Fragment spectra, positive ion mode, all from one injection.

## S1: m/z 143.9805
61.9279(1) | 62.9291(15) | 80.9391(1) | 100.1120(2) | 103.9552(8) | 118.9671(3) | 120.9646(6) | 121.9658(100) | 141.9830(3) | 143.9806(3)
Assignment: Reads as inorganic or metal-containing ion. Estimated probability 0.80. Retention time: 728 s.

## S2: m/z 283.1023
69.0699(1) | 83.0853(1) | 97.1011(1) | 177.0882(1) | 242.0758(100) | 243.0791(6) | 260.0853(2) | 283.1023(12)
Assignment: Tentative formulas, best first: C14H20ClN2S+, score 0.34. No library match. Retention time: 696 s.

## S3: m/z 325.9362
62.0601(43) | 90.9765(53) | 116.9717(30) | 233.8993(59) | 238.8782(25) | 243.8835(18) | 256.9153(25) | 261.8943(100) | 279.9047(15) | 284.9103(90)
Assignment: Reads as inorganic or metal-containing ion. Estimated probability 0.80. Retention time: 685 s.

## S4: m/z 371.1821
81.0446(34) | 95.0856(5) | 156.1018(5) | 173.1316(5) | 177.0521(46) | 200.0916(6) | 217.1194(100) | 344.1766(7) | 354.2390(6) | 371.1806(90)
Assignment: Likely formula C20H28O5 ([M+Na]+, ion C20H28NaO5+). This ion alone may not settle the call. Estimated probability 0.86. Retention time: 692 s.
Fragment ions: 95.0856: C7H11+; 173.1316: C13H17+; 177.0521: C8H10NaO3+; 217.1194: C12H18NaO2+; 371.1806: precursor

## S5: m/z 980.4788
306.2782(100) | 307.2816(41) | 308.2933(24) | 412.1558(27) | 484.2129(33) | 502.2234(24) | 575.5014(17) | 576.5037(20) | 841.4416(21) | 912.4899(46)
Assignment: No confident formula. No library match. Retention time: 724 s.

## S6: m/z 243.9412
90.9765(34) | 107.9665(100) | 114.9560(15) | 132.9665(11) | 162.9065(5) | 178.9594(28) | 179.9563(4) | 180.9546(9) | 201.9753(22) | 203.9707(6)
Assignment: Reads as inorganic or metal-containing ion. Estimated probability 0.80. Retention time: 725 s.

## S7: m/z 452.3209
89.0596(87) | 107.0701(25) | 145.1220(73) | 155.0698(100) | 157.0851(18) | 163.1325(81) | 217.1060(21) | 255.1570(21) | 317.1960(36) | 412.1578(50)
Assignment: [M+NH4]+ of C22H42O8; best candidate, uncertain: Bis[2-(2-butoxyethoxy)ethyl] hexandioate, CCCCOCCOCCOC(=O)CCCCC(=O)OCCOCCOCCCC. Estimated probability 0.69. Retention time: 690 s.
Fragment ions: 89.0596: C4H9O2+; 107.0701: C4H11O3+; 145.1220: C8H17O2+; 155.0698: C8H11O3+; 157.0851: C8H13O3+; 163.1325: C8H19O3+; 217.1060: C10H17O5+
Candidates for C22H42O8 [M+NH4]+, with the chance of each: Bis[2-(2-butoxyethoxy)ethyl] hexandioate, CCCCOCCOCCOC(=O)CCCCC(=O)OCCOCCOCCCC: 0.69; bis[2-(2-butoxyethoxy)ethyl] 2-propylpropanedioate, CCCCOCCOCCOC(=O)C(CCC)C(=O)OCCOCCOCCCC: 0.03; not listed: 0.28

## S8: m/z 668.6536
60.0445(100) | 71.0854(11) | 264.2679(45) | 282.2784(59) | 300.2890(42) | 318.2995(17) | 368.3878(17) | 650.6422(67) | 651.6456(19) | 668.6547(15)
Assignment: Probably Cer 42:0;O3, C42H85NO4, as [M+H]+. Estimated probability 0.73. Retention time: 686 s.
Fragment ions: 60.0445: C2H6NO+; 71.0854: C5H11+; 264.2679: C18H34N+; 282.2784: C18H36NO+; 300.2890: C18H38NO2+; 318.2995: C18H40NO3+; 368.3878: C24H50NO+; 650.6422: C42H84NO3+; 668.6547: precursor

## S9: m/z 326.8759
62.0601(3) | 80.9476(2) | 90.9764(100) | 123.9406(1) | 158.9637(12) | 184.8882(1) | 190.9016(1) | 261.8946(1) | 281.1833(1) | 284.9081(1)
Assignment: Likely salt cluster ion: C2H6O6Cl2Na4K+. Estimated probability 0.97. Retention time: 724 s.

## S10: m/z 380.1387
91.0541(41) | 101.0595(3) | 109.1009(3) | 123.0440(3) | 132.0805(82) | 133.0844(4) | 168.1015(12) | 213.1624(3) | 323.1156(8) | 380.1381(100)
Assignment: Likely Benzomalvin B, CN1C(=O)c2ccccc2-n2c(nc3ccccc3c2=O)C1=Cc1ccccc1 (C24H17N3O2, [M+H]+). Class: Pyrimidodiazepines. Estimated probability 0.71. Retention time: 679 s.
Fragment ions: 91.0541: C7H7+ benzyl/tropylium; 132.0805: C9H10N+; 380.1381: precursor
Candidates for C24H17N3O2 [M+H]+, with the chance of each: Benzomalvin B, CN1C(=O)c2ccccc2-n2c(nc3ccccc3c2=O)C1=Cc1ccccc1: 0.71; not listed: 0.29

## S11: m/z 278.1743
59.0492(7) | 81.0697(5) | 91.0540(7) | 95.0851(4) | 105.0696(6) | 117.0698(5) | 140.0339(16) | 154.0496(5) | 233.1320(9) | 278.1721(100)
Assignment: Fragments with one fitting formula: 154.0496 C7H8NO3+, 140.0339 C6H6NO3+, 117.0698 C9H9+, 105.0696 C8H9+, 95.0851 C7H11+, 91.0540 C7H7+, 81.0697 C6H9+, 59.0492 C3H7O+. Commonly read as 91.0540 (benzyl or tropylium), though other structures fit. No confident formula. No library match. Retention time: 708 s.

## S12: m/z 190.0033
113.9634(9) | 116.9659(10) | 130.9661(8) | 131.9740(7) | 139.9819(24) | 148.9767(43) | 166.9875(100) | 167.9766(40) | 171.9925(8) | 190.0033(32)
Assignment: Reads as inorganic or metal-containing ion. Estimated probability 0.80. Retention time: 744 s.

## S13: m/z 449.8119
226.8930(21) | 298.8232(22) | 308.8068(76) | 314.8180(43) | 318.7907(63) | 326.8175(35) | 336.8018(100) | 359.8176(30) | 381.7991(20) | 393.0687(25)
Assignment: Reads as inorganic or metal-containing ion. Estimated probability 0.80. Retention time: 744 s.

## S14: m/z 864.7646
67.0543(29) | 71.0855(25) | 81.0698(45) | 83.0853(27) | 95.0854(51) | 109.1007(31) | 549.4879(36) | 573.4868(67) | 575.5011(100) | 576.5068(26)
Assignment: Tentative composition C53H102NO7+. Retention time: 694 s.
Fragment ions: 67.0543: C5H7+; 71.0855: C5H11+; 81.0698: C6H9+; 83.0853: C6H11+; 95.0854: C7H11+; 109.1007: C8H13+; 549.4879: C35H65O4+; 575.5011: C37H67O4+

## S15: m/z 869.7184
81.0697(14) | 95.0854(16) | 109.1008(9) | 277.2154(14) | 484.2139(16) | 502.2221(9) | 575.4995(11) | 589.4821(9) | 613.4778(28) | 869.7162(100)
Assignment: Fragments with one fitting formula: 109.1008 C8H13+, 95.0854 C7H11+, 81.0697 C6H9+. No confident formula. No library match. Retention time: 705 s.

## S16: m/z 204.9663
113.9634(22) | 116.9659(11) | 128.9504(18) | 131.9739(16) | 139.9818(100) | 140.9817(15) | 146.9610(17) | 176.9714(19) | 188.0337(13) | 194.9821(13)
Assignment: Reads as inorganic or metal-containing ion. Estimated probability 0.80. Retention time: 748 s.

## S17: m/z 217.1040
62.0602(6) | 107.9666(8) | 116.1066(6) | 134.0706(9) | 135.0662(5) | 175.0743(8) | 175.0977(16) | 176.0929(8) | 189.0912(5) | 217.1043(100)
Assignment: Fragments with one fitting formula: 135.0662 C6H7N4+, 134.0706 C7H8N3+. No confident formula. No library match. Retention time: 678 s.

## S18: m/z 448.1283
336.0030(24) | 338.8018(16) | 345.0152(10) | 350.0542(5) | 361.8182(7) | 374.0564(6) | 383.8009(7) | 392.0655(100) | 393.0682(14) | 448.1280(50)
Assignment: Reads as metal adduct ion. Estimated probability 0.50. Retention time: 740 s.

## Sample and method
Mass spectrometer: Q Exactive
Preparation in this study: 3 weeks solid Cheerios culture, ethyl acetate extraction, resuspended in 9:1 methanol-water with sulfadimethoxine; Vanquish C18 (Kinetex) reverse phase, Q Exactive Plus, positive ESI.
Material: altertoxin II
Run type: standard
Method: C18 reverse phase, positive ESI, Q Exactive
Extract: ethyl acetate
Dataset: Chemical and Genetic Fungal Diversity
Keywords: LCMS, ALTERNARIA
Repository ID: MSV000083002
